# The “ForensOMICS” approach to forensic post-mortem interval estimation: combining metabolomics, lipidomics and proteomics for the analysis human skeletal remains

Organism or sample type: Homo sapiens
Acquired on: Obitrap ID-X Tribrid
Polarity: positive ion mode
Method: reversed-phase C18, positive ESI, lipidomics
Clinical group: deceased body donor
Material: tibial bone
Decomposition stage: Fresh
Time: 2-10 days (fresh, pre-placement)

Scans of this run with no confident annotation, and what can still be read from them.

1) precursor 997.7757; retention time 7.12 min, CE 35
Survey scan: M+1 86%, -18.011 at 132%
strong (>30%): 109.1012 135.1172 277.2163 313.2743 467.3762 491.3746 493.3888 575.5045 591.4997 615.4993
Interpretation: By mass alone: 135.1172 C10H15+, 109.1012 C8H13+.

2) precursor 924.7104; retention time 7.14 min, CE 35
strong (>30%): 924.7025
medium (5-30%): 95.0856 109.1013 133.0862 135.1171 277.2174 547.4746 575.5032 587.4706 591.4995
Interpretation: By mass alone: 135.1171 C10H15+, 109.1013 C8H13+, 95.0856 C7H11+. The spectrum may be mixed.

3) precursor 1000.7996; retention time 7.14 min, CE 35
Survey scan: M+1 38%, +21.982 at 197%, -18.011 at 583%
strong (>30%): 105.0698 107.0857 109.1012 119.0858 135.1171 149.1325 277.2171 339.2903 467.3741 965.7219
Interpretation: By mass alone: 149.1325 C11H17+, 135.1171 C10H15+, 119.0858 C9H11+, 109.1012 C8H13+, 107.0857 C8H11+, 105.0698 C8H9+.

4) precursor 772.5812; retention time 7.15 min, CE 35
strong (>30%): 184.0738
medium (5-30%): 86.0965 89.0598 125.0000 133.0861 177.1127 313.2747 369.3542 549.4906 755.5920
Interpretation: By mass alone: 89.0598 C4H9O2+, 86.0965 C5H12N+. Often a marker: 89.0598 (polyethylene glycol unit); isomers are possible.

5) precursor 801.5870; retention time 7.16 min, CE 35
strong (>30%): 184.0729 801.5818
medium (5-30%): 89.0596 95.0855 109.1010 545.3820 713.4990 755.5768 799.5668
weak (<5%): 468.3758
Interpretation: By mass alone: 109.1010 C8H13+, 95.0855 C7H11+, 89.0596 C4H9O2+. Often a marker: 89.0596 (polyethylene glycol unit); isomers are possible. The spectrum may be mixed.

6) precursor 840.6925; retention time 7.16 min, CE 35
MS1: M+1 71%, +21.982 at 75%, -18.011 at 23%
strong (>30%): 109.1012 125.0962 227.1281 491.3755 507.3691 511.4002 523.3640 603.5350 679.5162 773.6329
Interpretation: By mass alone: 125.0962 C8H13O+, 109.1012 C8H13+.

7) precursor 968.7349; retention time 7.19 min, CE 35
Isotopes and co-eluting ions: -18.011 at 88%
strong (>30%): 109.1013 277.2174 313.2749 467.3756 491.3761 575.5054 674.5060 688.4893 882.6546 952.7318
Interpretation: By mass alone: 109.1013 C8H13+.

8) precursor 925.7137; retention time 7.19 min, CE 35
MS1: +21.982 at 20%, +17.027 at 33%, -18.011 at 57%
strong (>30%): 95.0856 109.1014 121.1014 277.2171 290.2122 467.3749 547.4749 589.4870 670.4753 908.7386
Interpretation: By mass alone: 121.1014 C9H13+, 109.1014 C8H13+, 95.0856 C7H11+.

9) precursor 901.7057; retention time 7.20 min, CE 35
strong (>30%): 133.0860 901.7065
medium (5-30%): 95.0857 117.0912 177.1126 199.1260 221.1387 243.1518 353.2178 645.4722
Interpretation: By mass alone: 117.0912 C6H13O2+, 95.0857 C7H11+. The spectrum may be mixed.

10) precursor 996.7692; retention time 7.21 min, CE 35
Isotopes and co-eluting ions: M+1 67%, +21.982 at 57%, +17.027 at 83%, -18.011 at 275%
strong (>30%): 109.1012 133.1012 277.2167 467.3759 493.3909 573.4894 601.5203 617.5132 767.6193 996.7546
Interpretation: By mass alone: 109.1012 C8H13+.

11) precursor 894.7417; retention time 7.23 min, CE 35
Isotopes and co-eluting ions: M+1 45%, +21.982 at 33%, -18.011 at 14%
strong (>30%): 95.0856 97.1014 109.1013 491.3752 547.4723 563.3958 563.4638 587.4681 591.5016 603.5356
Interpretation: By mass alone: 109.1013 C8H13+, 97.1014 C7H13+, 95.0856 C7H11+.

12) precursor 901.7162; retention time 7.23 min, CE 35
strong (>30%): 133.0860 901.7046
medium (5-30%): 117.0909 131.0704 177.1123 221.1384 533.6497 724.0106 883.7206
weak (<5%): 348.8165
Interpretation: Tentative composition C55H97O9+. This ion alone may not settle the call. (p = 0.78) The spectrum may be mixed.
Assigned peaks: 117.0909: C6H13O2+; 131.0704: C6H11O3+; 901.7046: precursor

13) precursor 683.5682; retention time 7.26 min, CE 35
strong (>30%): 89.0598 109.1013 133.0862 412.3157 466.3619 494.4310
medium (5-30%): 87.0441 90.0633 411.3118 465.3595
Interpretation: By mass alone: 109.1013 C8H13+, 89.0598 C4H9O2+, 87.0441 C4H7O2+. Often a marker: 89.0598 (polyethylene glycol unit); isomers are possible. The spectrum may be mixed.

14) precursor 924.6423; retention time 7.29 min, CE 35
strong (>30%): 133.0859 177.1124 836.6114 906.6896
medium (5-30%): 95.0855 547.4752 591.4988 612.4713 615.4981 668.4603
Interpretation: By mass alone: 95.0855 C7H11+. The spectrum may be mixed.

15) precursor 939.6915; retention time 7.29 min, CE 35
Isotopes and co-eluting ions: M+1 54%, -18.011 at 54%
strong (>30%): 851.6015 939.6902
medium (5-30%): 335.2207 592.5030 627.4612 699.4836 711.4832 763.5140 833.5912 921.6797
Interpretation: Losses from the precursor: H2O to 921.6797.

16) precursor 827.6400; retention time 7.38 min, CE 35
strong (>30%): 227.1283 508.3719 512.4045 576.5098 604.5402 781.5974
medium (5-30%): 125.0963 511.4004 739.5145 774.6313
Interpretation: Losses from the precursor: C2H6O to 781.5974. By mass alone: 125.0963 C8H13O+. The spectrum may be mixed.

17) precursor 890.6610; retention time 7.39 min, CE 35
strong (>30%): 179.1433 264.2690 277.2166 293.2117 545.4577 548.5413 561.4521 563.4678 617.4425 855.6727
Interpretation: Ion C48H92NO13+, likely [M+H]+ of C48H91NO13; structure open. Likely class: Sphingolipids. This scan alone may not settle the call. (p = 0.89).
Assigned peaks: 179.1433: C12H19O+; 264.2690: C18H34N+; 277.2166: C18H29O2+; 293.2117: C18H29O3+; 548.5413: C36H70NO2+; 563.4678: C35H63O5+

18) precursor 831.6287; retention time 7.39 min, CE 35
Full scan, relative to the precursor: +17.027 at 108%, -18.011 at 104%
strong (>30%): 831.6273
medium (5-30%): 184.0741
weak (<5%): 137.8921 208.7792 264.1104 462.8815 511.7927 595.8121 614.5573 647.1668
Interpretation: Not annotated.

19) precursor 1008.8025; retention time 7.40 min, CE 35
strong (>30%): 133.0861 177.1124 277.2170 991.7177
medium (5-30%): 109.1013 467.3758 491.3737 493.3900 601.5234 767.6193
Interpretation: By mass alone: 109.1013 C8H13+. The spectrum may be mixed.

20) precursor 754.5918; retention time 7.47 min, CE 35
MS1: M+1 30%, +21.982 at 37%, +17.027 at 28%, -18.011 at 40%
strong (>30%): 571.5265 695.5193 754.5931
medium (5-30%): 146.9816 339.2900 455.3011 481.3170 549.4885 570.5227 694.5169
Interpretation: Tentative composition C41H83N2NaO6P+. Likely class: Sphingolipids. The selected precursor is its M+1 isotope peak. (p = 0.83)

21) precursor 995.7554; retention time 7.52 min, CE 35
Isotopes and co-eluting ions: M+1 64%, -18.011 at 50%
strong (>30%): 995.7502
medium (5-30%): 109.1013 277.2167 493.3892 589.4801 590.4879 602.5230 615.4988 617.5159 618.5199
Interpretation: By mass alone: 109.1013 C8H13+.

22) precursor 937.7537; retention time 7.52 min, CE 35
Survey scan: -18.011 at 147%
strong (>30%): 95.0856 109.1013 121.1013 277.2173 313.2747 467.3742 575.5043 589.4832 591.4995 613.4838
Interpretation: By mass alone: 121.1013 C9H13+, 109.1013 C8H13+, 95.0856 C7H11+.

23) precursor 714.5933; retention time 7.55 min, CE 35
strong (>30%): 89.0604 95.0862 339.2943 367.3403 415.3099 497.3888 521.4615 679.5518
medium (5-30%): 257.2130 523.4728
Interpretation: Tentative composition C41H80NO8+.

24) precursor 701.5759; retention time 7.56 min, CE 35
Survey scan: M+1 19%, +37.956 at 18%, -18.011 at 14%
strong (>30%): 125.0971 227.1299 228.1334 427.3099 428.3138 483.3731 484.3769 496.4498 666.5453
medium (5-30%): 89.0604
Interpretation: Tentative composition C40H78NO8+. The selected precursor is its M+1 isotope peak. (p = 0.73)

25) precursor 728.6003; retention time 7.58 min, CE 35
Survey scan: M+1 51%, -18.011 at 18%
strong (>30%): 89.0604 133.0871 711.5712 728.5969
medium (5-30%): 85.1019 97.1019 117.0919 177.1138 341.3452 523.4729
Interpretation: Losses from the precursor: NH3 to 711.5712. By mass alone: 97.1019 C7H13+, 89.0604 C4H9O2+, 85.1019 C6H13+. Often a marker: 89.0604 (polyethylene glycol unit); isomers are possible.

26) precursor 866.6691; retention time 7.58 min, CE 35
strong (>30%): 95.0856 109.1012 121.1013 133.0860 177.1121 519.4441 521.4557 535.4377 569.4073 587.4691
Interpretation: By mass alone: 121.1013 C9H13+, 109.1012 C8H13+, 95.0856 C7H11+. The spectrum may be mixed.

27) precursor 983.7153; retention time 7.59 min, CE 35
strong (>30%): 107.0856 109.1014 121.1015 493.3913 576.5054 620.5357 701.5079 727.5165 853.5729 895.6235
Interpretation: By mass alone: 121.1015 C9H13+, 109.1014 C8H13+, 107.0856 C8H11+. The spectrum may be mixed.

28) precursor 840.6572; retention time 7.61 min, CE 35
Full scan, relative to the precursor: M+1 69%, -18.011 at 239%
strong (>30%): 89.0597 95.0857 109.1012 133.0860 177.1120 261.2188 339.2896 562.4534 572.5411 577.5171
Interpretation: By mass alone: 109.1012 C8H13+, 95.0857 C7H11+, 89.0597 C4H9O2+. Often a marker: 89.0597 (polyethylene glycol unit); isomers are possible.

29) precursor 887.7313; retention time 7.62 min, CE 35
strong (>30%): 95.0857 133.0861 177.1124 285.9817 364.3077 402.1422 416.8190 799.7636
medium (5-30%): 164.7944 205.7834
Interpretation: By mass alone: 95.0857 C7H11+. The spectrum may be mixed.

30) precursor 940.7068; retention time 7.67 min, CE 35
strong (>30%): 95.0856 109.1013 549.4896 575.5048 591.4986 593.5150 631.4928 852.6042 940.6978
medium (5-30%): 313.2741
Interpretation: By mass alone: 109.1013 C8H13+, 95.0856 C7H11+. The spectrum may be mixed.

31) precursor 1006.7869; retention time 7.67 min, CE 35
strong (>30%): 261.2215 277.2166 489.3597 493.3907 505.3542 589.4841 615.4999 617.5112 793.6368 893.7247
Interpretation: No confident match or formula. The spectrum may be mixed.

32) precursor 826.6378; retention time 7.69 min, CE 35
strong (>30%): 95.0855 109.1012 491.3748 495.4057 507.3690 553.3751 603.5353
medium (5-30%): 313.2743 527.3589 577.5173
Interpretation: Tentative composition C47H88NO10+. The spectrum may be mixed.
Assigned peaks: 95.0855: C7H11+; 109.1012: C8H13+; 313.2743: C19H37O3+; 491.3748: C30H51O5+; 495.4057: C30H55O5+; 507.3690: C30H51O6+; 527.3589: C29H51O8+; 553.3751: C31H53O8+; 577.5173: C37H69O4+; 603.5353: C39H71O4+

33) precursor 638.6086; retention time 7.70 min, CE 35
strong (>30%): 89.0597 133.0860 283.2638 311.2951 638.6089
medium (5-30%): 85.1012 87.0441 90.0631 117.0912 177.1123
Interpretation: Ion formula C40H80NO4+; adduct and structure open. This scan alone may not settle the call. (p = 0.90) The spectrum may be mixed.
Ranked candidates for C40H80NO4 [M]+: CCCCCCCCCCCCCCCCCC(=O)OCC[N+](C)(C)CCOC(=O)CCCCCCCCCCCCCCC, p=30%; something else, p=70%
Assigned peaks: 85.1012: C6H13+; 87.0441: C4H7O2+; 117.0912: C6H13O2+; 283.2638: C18H35O2+; 311.2951: C20H39O2+; 638.6089: precursor

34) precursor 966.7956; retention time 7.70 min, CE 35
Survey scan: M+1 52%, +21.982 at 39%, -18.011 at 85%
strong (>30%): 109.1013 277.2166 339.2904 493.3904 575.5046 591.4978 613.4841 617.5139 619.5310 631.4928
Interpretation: By mass alone: 109.1013 C8H13+.
